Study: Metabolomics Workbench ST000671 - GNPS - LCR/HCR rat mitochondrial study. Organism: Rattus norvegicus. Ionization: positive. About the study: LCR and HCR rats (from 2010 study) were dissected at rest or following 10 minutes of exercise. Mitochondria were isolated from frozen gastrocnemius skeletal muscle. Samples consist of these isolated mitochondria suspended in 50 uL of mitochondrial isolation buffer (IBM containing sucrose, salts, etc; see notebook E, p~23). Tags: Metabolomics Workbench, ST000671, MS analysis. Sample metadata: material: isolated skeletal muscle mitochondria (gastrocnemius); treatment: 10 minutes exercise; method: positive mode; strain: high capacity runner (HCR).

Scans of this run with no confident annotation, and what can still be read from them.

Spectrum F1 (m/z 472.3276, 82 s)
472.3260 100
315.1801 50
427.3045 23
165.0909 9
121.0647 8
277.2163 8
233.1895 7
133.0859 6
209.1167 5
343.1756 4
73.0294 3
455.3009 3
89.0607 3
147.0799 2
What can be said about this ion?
C25H46NO7+; most likely C25H42O7 as [M+NH4]+. No structure assigned. Class: Benzene and substituted derivatives.
Annotated peaks: m/z 472.3260 precursor | m/z 455.3009 C25H43O7+ (NH3 lost) | m/z 427.3045 C24H43O6+ (CH3NO lost) | m/z 343.1756 C17H27O7+ | m/z 315.1801 C16H27O6+ | m/z 277.2163 C18H29O2+ | m/z 233.1895 C16H25O+ | m/z 209.1167 C12H17O3+ | m/z 165.0909 C10H13O2+ | m/z 147.0799 C10H11O+ | m/z 121.0647 C8H9O+ | m/z 73.0294 C3H5O2+
Structure candidates for C25H42O7 [M+NH4]+, most likely first: CC(C)(C)CC(C)(C)c1ccc(OCCOCCOCCOCCOCCOC=O)cc1 (in silico) 19% | CCCCCCCCOCCOCCOCCOCCOCCOc1ccc(C=O)cc1 3% | not listed 78%

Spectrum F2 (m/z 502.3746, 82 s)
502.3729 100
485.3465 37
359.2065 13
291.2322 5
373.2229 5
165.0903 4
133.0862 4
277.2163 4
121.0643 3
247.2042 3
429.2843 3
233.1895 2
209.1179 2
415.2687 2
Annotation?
C27H52NO7+; most likely C27H48O7 as [M+NH4]+. No structure assigned. Class: Benzene and substituted derivatives.
Annotated peaks: m/z 502.3729 precursor | m/z 485.3465 C27H49O7+ (NH3 lost) | m/z 429.2843 C23H41O7+ (C4H11N lost) | m/z 415.2687 C22H39O7+ (C5H13N lost) | m/z 373.2229 C19H33O7+ | m/z 359.2065 C18H31O7+ | m/z 233.1895 C16H25O+ | m/z 209.1179 C12H17O3+ | m/z 165.0903 C10H13O2+ | m/z 121.0643 C8H9O+
Structure candidates for C27H48O7 [M+NH4]+, most likely first: CCCCCCC(C)(C)c1ccc(OCCOCCOCCOCCOCCOCCO)cc1 13% | CCCCCCCCCc1ccc(OCCOCCOCCOCCOCCOCCO)cc1 12% | not listed 75%

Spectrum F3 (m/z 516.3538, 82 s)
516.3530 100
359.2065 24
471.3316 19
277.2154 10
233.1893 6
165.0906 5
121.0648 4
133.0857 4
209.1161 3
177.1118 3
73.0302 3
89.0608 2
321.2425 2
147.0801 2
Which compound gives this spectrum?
Best ion formula, uncertain: C27H50NO8+.
Annotated peaks: m/z 516.3530 precursor | m/z 471.3316 C26H47O7+ (CH3NO lost) | m/z 359.2065 C18H31O7+ | m/z 321.2425 C20H33O3+ | m/z 277.2154 C18H29O2+ | m/z 233.1893 C16H25O+ | m/z 165.0906 C10H13O2+ | m/z 147.0801 C10H11O+ | m/z 121.0648 C8H9O+
Structure candidates for C27H46O8 [M+NH4]+, most likely first: CC(C)(C)CC(C)(C)c1ccc(OCCOCCOCCOCCOCCOCCOC=O)cc1 (in silico) 17% | not listed 83%

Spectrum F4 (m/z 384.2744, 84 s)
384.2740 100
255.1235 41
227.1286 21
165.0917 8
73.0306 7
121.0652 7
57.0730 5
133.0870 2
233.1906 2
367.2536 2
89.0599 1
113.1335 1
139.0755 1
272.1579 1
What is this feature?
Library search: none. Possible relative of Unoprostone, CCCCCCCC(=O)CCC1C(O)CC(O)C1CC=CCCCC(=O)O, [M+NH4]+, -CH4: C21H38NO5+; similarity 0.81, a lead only. Ranked ion formulas (unconfirmed): C21H38NO5+ 0.76. If C21H38NO5+: assigned ions: 255.1235 C13H19O5+, 233.1906 C16H25O+, 227.1286 C12H19O4+, 165.0917 C10H13O2+, 121.0652 C8H9O+.

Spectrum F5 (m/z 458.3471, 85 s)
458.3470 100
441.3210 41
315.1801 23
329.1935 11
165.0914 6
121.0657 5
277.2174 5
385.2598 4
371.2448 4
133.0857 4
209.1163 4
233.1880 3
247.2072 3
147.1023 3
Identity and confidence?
Tentatively COCCOCCOCCOCCOCCOc1ccc(C(C)(C)CC(C)(C)C)cc1 (C25H44O6, [M+NH4]+). Class: Benzene and substituted derivatives.
Annotated peaks: m/z 458.3470 precursor | m/z 441.3210 C25H45O6+ (NH3 lost) | m/z 385.2598 C21H37O6+ (C4H11N lost) | m/z 371.2448 C20H35O6+ (C5H13N lost) | m/z 315.1801 C16H27O6+ | m/z 247.2072 C17H27O+ | m/z 209.1163 C12H17O3+ | m/z 165.0914 C10H13O2+ | m/z 147.1023 C7H15O3+ | m/z 121.0657 C8H9O+
Structure candidates for C25H44O6 [M+NH4]+, most likely first: COCCOCCOCCOCCOCCOc1ccc(C(C)(C)CC(C)(C)C)cc1 56% | CCCCCCC(C)(C)c1ccc(OCCOCCOCCOCCOCCO)cc1 4% | CCC(C)(C)CC(C)(C)c1ccc(OCCOCCOCCOCCOCCO)cc1 (in silico) 3% | not listed 37%

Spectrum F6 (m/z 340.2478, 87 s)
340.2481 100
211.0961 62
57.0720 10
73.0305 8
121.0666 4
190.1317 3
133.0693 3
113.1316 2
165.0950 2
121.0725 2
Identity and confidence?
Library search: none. Ranked ion formulas (unconfirmed): C19H34NO4+ 0.50.

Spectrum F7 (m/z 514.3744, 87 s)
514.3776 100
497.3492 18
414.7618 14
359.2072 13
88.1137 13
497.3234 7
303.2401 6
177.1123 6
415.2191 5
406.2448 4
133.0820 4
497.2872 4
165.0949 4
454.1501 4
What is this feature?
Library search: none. No formula scored well. Mass differences fit NH3 to 497.3492.

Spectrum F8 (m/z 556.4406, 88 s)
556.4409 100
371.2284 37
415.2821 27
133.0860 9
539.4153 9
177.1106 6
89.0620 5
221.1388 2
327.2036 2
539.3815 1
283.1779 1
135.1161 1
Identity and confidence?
Tentatively Octaethylene glycol monododecyl ether, CCCCCCCCCCCCOCCOCCOCCOCCOCCOCCOCCOCCO or a related isomer (C28H58O9, [M+NH4]+). Class: Organooxygen compounds.
Annotated peaks: m/z 556.4409 precursor | m/z 539.4153 C28H59O9+ (NH3 lost) | m/z 371.2284 C16H35O9+ | m/z 327.2036 C14H31O8+ | m/z 221.1388 C10H21O5+ | m/z 133.0860 C6H13O3+
Structure candidates for C28H58O9 [M+NH4]+, most likely first: Octaethylene glycol monododecyl ether, CCCCCCCCCCCCOCCOCCOCCOCCOCCOCCOCCOCCO 70% | not listed 30%

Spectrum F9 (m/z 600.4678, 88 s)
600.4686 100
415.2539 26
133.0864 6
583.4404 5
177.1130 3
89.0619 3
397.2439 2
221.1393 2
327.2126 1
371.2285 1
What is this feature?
[M+NH4]+ of C30H62O10; probably Polidocanol, CCCCCCCCCCCCOCCOCCOCCOCCOCCOCCOCCOCCOCCO or a near isomer. Class: Organooxygen compounds.
Annotated peaks: m/z 600.4686 precursor | m/z 583.4404 C30H63O10+ (NH3 lost) | m/z 415.2539 C18H39O10+ | m/z 221.1393 C10H21O5+ | m/z 177.1130 C8H17O4+ | m/z 133.0864 C6H13O3+
Structure candidates for C30H62O10 [M+NH4]+, most likely first: Polidocanol, CCCCCCCCCCCCOCCOCCOCCOCCOCCOCCOCCOCCOCCO 85% | not listed 15%

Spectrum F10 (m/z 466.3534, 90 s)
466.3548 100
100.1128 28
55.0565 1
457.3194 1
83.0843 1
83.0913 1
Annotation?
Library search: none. Ranked ion formulas (unconfirmed): C27H48NO5+ 0.35. Low-mass fragments fit 100.1128 C6H14N+.

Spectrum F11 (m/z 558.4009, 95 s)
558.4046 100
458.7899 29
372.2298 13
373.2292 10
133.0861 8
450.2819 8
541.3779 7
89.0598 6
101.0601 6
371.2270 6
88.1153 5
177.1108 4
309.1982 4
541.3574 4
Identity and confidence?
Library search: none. No formula scored well. Mass differences fit NH3 to 541.3779. Low-mass fragments fit 89.0598 C4H9O2+. Often a marker: 89.0598 (polyethylene glycol unit); isomers are possible.

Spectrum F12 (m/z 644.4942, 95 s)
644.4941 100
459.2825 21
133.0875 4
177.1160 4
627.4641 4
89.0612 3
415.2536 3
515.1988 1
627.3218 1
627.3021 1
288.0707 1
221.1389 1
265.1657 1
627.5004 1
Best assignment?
Tentatively CCCCCCCCCCCCOCCOCCOCCOCCOCCOCCOCCOCCOCCOCCO or a related isomer (C32H66O11, [M+NH4]+). Class: Organooxygen compounds.
Annotated peaks: m/z 644.4941 precursor | m/z 459.2825 C20H43O11+ | m/z 415.2536 C18H39O10+ | m/z 177.1160 C11H15NO+•
Structure candidates for C32H66O11 [M+NH4]+, most likely first: CCCCCCCCCCCCOCCOCCOCCOCCOCCOCCOCCOCCOCCOCCO 35% | CCCCCCCCCCC(C)OCCOCCOCCOCCOCCOCCOCCOCCOCCOCCO (in silico) 3% | not listed 62%

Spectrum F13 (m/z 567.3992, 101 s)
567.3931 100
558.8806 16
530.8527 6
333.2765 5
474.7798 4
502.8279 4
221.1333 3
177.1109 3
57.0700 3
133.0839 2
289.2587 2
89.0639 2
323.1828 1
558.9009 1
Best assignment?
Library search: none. No formula scored well. Low-mass fragments fit 57.0700 C4H9+.

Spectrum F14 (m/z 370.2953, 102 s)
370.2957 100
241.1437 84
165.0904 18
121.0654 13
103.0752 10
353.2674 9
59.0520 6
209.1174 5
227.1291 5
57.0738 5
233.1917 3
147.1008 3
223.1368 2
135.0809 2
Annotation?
[M+NH4]+ of C21H36O4, probably COCCOCCOCCOc1ccc(C(C)(C)CC(C)(C)C)cc1.
Annotated peaks: m/z 370.2957 precursor | m/z 353.2674 C21H37O4+ (NH3 lost) | m/z 241.1437 C13H21O4+ (piece *c1ccc(OCCOCCOCCOC)cc1) | m/z 227.1291 C12H19O4+ | m/z 165.0904 C10H13O2+ | m/z 121.0654 C8H9O+ | m/z 103.0752 C5H11O2+ (piece *CCOCCOC)
Structure candidates for C21H36O4 [M+NH4]+, most likely first: COCCOCCOCCOc1ccc(C(C)(C)CC(C)(C)C)cc1 75% | not listed 25%

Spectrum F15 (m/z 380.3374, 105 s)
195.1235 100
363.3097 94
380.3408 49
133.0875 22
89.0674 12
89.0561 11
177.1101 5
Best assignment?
[M+NH4]+ of C20H42O5; probably 3,6,9,12-Tetraoxatetracosan-1-ol, CCCCCCCCCCCCOCCOCCOCCOCCO or a near isomer. Class: Organooxygen compounds.
Annotated peaks: m/z 380.3408 precursor | m/z 363.3097 C20H43O5+ (NH3 lost) | m/z 195.1235 C8H19O5+
Structure candidates for C20H42O5 [M+NH4]+, most likely first: 3,6,9,12-Tetraoxatetracosan-1-ol, CCCCCCCCCCCCOCCOCCOCCOCCO 79% | 2-[2-[2-[2-(3-methylundecoxy)ethoxy]ethoxy]ethoxy]ethanol, CCCCCCCCC(C)CCOCCOCCOCCOCCO 4% | not listed 17%

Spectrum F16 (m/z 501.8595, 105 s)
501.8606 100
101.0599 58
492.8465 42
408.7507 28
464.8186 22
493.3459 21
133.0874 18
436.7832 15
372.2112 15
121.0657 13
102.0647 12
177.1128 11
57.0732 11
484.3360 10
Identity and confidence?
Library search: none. No formula scored well. Low-mass fragments fit 121.0657 C8H9O+.

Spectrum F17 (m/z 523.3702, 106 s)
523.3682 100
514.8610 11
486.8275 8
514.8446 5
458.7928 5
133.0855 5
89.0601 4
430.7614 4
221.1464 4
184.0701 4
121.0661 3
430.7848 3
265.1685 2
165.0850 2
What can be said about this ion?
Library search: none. No formula scored well. Low-mass fragments fit 121.0661 C8H9O+, 89.0601 C4H9O2+. Often a marker: 89.0601 (polyethylene glycol unit); isomers are possible.

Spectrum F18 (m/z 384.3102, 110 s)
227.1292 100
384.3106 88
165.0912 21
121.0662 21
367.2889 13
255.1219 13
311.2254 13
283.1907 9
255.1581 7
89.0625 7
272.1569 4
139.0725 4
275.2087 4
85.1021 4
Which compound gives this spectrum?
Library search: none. Ranked ion formulas (unconfirmed): C22H42NO4+ 0.61. The first would be C22H41NO4 as [M+H]+. If C22H42NO4+: fragments: 283.1907 C16H27O4+, 255.1581 C14H23O4+, 227.1292 C12H19O4+, 165.0912 C10H13O2+.

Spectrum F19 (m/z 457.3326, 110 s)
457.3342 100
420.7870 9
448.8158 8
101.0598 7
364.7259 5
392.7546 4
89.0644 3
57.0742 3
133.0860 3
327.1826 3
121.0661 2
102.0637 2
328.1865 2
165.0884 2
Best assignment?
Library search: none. No formula scored well. Low-mass fragments fit 121.0661 C8H9O+.

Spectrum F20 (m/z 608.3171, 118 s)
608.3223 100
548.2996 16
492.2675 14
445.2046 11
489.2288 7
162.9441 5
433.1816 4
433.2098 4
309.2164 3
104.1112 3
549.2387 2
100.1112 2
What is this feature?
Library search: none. No formula scored well. Mass differences fit C2H4O2 to 548.2996. Low-mass fragments fit 100.1112 C6H14N+.

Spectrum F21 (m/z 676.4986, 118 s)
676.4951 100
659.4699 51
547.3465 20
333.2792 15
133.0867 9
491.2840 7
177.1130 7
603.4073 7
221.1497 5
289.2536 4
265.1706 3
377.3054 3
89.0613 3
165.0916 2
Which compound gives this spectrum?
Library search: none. No formula scored well. Low-mass fragments fit 133.0867 C6H13O3+. Often a marker: 133.0867 (polyethylene glycol unit); isomers are possible.

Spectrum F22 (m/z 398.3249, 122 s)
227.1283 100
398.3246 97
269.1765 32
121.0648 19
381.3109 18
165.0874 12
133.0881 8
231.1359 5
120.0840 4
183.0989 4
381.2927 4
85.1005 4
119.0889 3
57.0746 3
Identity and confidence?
C23H44NO4+; most likely C23H40O4 as [M+NH4]+. No structure assigned. Class: Benzene and substituted derivatives.
Annotated peaks: m/z 398.3246 precursor | m/z 269.1765 C15H25O4+ | m/z 227.1283 C12H19O4+ | m/z 121.0648 C8H9O+

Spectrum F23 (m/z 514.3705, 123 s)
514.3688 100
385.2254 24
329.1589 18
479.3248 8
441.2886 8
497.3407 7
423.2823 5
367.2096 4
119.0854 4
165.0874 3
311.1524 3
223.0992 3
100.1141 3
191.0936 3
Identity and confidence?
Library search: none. No formula scored well. Low-mass fragments fit 119.0854 C9H11+.

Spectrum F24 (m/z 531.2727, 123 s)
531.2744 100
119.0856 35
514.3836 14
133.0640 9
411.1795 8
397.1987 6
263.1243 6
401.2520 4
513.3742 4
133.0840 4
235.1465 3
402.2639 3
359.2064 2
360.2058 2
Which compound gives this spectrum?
Best ion formula, uncertain: C33H39O6+. This ion alone may not settle the call.
Annotated peaks: m/z 531.2744 precursor | m/z 411.1795 C24H27O6+ | m/z 133.0640 C9H9O+ | m/z 119.0856 C9H11+

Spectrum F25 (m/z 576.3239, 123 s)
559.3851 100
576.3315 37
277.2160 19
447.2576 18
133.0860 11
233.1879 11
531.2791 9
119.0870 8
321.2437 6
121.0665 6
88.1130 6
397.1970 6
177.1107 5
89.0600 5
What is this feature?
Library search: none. No formula scored well. Low-mass fragments fit 89.0600 C4H9O2+, 88.1130 C5H14N+.

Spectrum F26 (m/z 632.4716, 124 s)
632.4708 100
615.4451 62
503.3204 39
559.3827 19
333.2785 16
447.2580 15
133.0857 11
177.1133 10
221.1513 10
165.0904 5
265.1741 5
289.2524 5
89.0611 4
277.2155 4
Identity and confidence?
Best ion formula, uncertain: C34H66NO9+. Class: Benzene and substituted derivatives.
Annotated peaks: m/z 632.4708 precursor | m/z 615.4451 C34H63O9+ (NH3 lost) | m/z 559.3827 C30H55O9+ (C4H11N lost) | m/z 503.3204 C26H47O9+ | m/z 447.2580 C22H39O9+ | m/z 333.2785 C22H37O2+ | m/z 289.2524 C20H33O+ | m/z 277.2155 C18H29O2+ | m/z 165.0904 C10H13O2+
Structure candidates for C34H62O9 [M+NH4]+, most likely first: CC(C)(C)CC(C)(C)c1ccc(OCCOCCOCCOCCOCCOCCOCCOCCO)c(C(C)(C)C)c1 (in silico) 10% | CC(C)(C)c1ccc(OCCOCCOCCOCCOCCOCCOCCOCCO)c(C(C)(C)C)c1C(C)(C)C 7% | CC(C)(C)c1cc(C(C)(C)C)c(OCCOCCOCCOCCOCCOCCOCCOCCO)c(C(C)(C)C)c1 (in silico) 3% | not listed 80%

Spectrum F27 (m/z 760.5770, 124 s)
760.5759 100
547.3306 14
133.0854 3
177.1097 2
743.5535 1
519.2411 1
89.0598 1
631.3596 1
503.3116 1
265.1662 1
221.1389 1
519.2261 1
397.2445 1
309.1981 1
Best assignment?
Tentatively CCCCCCCCCCCCCCOCCOCCOCCOCCOCCOCCOCCOCCOCCOCCOCCOCCO or a related isomer (C38H78O13, [M+NH4]+).
Annotated peaks: m/z 760.5759 precursor | m/z 743.5535 C38H79O13+ (NH3 lost) | m/z 547.3306 C24H51O13+ | m/z 397.2445 C18H37O9+ | m/z 265.1662 C12H25O6+ | m/z 221.1389 C10H21O5+ | m/z 133.0854 C6H13O3+ | m/z 89.0598 C4H9O2+
Structure candidates for C38H78O13 [M+NH4]+, most likely first: CCCCCCCCCCCCCCOCCOCCOCCOCCOCCOCCOCCOCCOCCOCCOCCOCCO 53% | not listed 47%

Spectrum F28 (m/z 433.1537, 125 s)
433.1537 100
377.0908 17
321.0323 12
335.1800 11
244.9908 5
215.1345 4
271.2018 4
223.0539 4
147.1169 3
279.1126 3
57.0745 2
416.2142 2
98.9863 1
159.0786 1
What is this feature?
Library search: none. No formula scored well. Mass differences fit C4H8 to 377.0908, H3PO4 to 335.1800. Low-mass fragments fit 147.1169 C11H15+.

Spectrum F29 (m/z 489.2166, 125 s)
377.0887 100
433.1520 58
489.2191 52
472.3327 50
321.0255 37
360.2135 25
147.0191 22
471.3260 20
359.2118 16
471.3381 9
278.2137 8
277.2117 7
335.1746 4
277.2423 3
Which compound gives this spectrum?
Best ion formula, uncertain: C23H39O7P2+. This ion alone may not settle the call.
